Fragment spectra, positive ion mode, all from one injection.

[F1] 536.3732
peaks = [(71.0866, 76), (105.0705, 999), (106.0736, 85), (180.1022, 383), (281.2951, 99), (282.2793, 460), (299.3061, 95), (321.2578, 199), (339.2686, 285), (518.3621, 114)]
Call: Tentative composition C34H50NO4+. Another ion of the same compound would help confirm this. (p = 0.89). RT 14.5 min.
Assigned peaks: 71.0866 = C5H11+ | 105.0705 = C8H9+ | 180.1022 = C10H14NO2+ | 282.2793 = C18H36NO+ | 321.2578 = C24H33+ | 339.2686 = C24H35O+ | 518.3621 = C34H48NO3+ loss of H2O

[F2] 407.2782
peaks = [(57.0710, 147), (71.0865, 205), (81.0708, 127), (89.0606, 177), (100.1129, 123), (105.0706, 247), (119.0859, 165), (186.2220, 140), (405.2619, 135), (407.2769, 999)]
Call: Low-mass fragments fit 119.0859 C9H11+, 105.0706 C8H9+, 100.1129 C6H14N+, 89.0606 C4H9O2+, 81.0708 C6H9+, 71.0865 C5H11+, 57.0710 C4H9+. Possible markers: 89.0606 (polyethylene glycol unit). No formula scored well. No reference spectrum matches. RT 14.5 min.

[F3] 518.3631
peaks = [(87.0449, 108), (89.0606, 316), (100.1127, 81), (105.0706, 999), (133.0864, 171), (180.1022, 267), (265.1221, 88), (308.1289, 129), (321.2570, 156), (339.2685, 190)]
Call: Low-mass fragments fit 105.0706 C8H9+, 100.1127 C6H14N+, 89.0606 C4H9O2+, 87.0449 C4H7O2+. Possible markers: 89.0606 (polyethylene glycol unit). No formula scored well. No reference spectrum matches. RT 14.5 min.

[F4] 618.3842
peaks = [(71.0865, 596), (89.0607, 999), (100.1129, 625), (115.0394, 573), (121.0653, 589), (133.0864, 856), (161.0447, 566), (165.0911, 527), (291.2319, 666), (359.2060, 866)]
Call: Tentative composition C31H56NO11+. (p = 0.77). RT 14.5 min.
Assigned peaks: 71.0865 = C5H11+ | 89.0607 = C4H9O2+ | 115.0394 = C5H7O3+ | 121.0653 = C8H9O+ | 133.0864 = C6H13O3+ | 161.0447 = C6H9O5+ | 165.0911 = C10H13O2+ | 291.2319 = C19H31O2+ | 359.2060 = C18H31O7+

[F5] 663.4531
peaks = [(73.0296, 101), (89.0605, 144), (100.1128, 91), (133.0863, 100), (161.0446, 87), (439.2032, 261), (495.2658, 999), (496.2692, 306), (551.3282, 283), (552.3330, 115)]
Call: [M+H]+ of C42H63O4P; a weak lead is Tris(2,4-di-tert-butylphenyl)phosphate, CC(C)(C)c1ccc(OP(=O)(Oc2ccc(C(C)(C)C)cc2C(C)(C)C)Oc2ccc(C(C)(C)C)cc2C(C)(C)C)c(C(C)(C)C)c1 or something close to it. Likely class: Organic phosphoric acids and derivatives. (p = 0.58). RT 14.5 min.
Candidates for C42H63O4P [M+H]+, with the chance of each: Tris(2,4-di-tert-butylphenyl)phosphate, CC(C)(C)c1ccc(OP(=O)(Oc2ccc(C(C)(C)C)cc2C(C)(C)C)Oc2ccc(C(C)(C)C)cc2C(C)(C)C)c(C(C)(C)C)c1, p=43% | tris(2,6-ditert-butylphenyl) phosphate, CC(C)(C)c1cccc(C(C)(C)C)c1OP(=O)(Oc1c(C(C)(C)C)cccc1C(C)(C)C)Oc1c(C(C)(C)C)cccc1C(C)(C)C, p=11% | tris(2,3-ditert-butylphenyl) phosphate, CC(C)(C)c1cccc(OP(=O)(Oc2cccc(C(C)(C)C)c2C(C)(C)C)Oc2cccc(C(C)(C)C)c2C(C)(C)C)c1C(C)(C)C, p=8% | tris(2,5-ditert-butylphenyl) phosphate, CC(C)(C)c1ccc(C(C)(C)C)c(OP(=O)(Oc2cc(C(C)(C)C)ccc2C(C)(C)C)Oc2cc(C(C)(C)C)ccc2C(C)(C)C)c1, p=4% | other, p=34%
Assigned peaks: 439.2032 = C26H32O4P+ | 495.2658 = C30H40O4P+ | 551.3282 = C34H48O4P+

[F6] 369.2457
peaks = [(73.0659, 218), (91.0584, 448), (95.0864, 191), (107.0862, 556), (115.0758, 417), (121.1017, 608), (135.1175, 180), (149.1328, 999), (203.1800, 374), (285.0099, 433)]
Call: Low-mass fragments fit 149.1328 C11H17+, 135.1175 C10H15+, 121.1017 C9H13+, 107.0862 C8H11+, 95.0864 C7H11+, 73.0659 C4H9O+. Formula candidates: C21H37O3S+ 0.22. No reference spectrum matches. RT 14.5 min.

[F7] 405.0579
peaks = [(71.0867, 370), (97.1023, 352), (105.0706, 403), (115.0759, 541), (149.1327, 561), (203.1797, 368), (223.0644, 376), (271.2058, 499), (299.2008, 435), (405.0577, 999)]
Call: Low-mass fragments fit 149.1327 C11H17+, 105.0706 C8H9+, 97.1023 C7H13+, 71.0867 C5H11+. No formula scored well. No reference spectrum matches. RT 14.6 min.

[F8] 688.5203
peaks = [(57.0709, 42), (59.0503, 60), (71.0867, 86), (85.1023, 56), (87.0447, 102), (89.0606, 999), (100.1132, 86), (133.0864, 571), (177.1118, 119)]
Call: Likely formula C34H70O12 ([M+NH4]+, ion C34H74NO12+). Likely class: Organooxygen compounds. (p = 0.84). RT 14.6 min.
Candidates for C34H70O12 [M+NH4]+, with the chance of each: CCCCCCCCCCCCOCCOCCOCCOCCOCCOCCOCCOCCOCCOCCOCCO, p=36% | CCCCCCCCCCC(C)OCCOCCOCCOCCOCCOCCOCCOCCOCCOCCOCCO (in silico), p=4% | other, p=60%
Assigned peaks: 57.0709 = C4H9+ | 59.0503 = C3H7O+ | 71.0867 = C5H11+ | 85.1023 = C6H13+ | 87.0447 = C4H7O2+ | 89.0606 = C4H9O2+ | 133.0864 = C6H13O3+ | 177.1118 = C8H17O4+

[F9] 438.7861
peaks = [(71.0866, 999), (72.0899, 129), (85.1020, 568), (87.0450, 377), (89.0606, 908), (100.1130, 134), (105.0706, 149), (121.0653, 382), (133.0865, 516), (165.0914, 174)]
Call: Low-mass fragments fit 105.0706 C8H9+, 100.1130 C6H14N+, 89.0606 C4H9O2+, 87.0450 C4H7O2+, 85.1020 C6H13+, 71.0866 C5H11+. Possible markers: 89.0606 (polyethylene glycol unit). No formula scored well. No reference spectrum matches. RT 14.6 min.

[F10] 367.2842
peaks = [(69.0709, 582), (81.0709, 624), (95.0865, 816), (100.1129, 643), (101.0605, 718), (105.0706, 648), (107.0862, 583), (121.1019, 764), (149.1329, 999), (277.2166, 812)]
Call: Likely formula C22H38O4 ([M+H]+, ion C22H39O4+). (p = 0.72). RT 14.6 min.
Assigned peaks: 69.0709 = C5H9+ | 81.0709 = C6H9+ | 95.0865 = C7H11+ | 101.0605 = C5H9O2+ | 105.0706 = C8H9+ | 107.0862 = C8H11+ | 121.1019 = C9H13+ | 149.1329 = C11H17+ | 277.2166 = C18H29O2+ loss of C4H10O2

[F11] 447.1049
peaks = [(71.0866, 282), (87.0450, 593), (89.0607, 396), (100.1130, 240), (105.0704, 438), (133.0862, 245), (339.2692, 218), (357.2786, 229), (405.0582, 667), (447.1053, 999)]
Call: Tentative composition C23H20NaO8+. Another ion of the same compound would help confirm this. (p = 0.74). RT 14.6 min.
Assigned peaks: 71.0866 = C5H11+ | 87.0450 = C4H7O2+ | 89.0607 = C4H9O2+ | 105.0704 = C8H9+ | 405.0582 = C20H14NaO8+ loss of C3H6 | 447.1053 = C23H20NaO8+ (precursor)

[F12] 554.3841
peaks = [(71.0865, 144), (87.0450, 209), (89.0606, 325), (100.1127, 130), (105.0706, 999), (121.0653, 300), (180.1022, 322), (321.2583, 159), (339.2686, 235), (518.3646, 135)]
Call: Likely formula C34H51NO5 ([M+H]+, ion C34H52NO5+). Likely class: Steroids and steroid derivatives. (p = 0.88). RT 14.6 min.
Candidates for C34H51NO5 [M+H]+, with the chance of each: CC(CCC(=O)NCC(=O)OCCc1ccccc1)C1CCC2C3CCC4CC(O)CCC4(C)C3CC(O)C12C (in silico), p=11% | CC(CCC(=O)NCC(=O)OCCc1ccccc1)C1CCC2C3C(O)CC4CCCCC4(C)C3CC(O)C12C (in silico), p=3% | other, p=86%
Assigned peaks: 71.0865 = C5H11+ | 87.0450 = C4H7O2+ | 100.1127 = C6H14N+ | 105.0706 = C8H9+ | 121.0653 = C8H9O+ | 180.1022 = C10H14NO2+ | 321.2583 = C24H33+ | 339.2686 = C24H35O+ | 518.3646 = C34H48NO3+ loss of 2 H2O

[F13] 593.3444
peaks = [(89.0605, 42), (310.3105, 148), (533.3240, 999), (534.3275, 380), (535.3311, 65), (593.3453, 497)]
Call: Likely formula C34H50O7 ([M+Na]+, ion C34H50NaO7+). (p = 0.78). RT 14.6 min.
Assigned peaks: 533.3240 = C32H46NaO5+ loss of C2H4O2 | 593.3453 = C34H50NaO7+ (precursor)

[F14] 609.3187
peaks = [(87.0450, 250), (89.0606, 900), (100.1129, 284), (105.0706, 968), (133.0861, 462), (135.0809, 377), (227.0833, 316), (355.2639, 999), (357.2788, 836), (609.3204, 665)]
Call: Low-mass fragments fit 105.0706 C8H9+, 100.1129 C6H14N+, 89.0606 C4H9O2+, 87.0450 C4H7O2+. Possible markers: 89.0606 (polyethylene glycol unit). No formula scored well. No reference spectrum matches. RT 14.6 min.

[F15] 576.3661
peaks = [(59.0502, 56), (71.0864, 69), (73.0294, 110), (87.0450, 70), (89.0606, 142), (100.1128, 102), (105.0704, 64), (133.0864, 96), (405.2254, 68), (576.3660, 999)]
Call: Likely formula C34H51NO5 ([M+Na]+, ion C34H51NNaO5+). Likely class: Steroids and steroid derivatives. Another ion of the same compound would help confirm this. (p = 0.83). RT 14.6 min.
Assigned peaks: 59.0502 = C3H7O+ | 71.0864 = C5H11+ | 73.0294 = C3H5O2+ | 87.0450 = C4H7O2+ | 100.1128 = C6H14N+ | 105.0704 = C8H9+ | 576.3660 = C34H51NNaO5+ (precursor)

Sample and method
Source: Fusarium fujikuroi
Acquired on: Q Exactive
This injection: material: culture extract; treatment: unconditioned medium control; medium: low-nitrogen ICI medium (6 mM NH4NO3)
Dataset: Fusarium
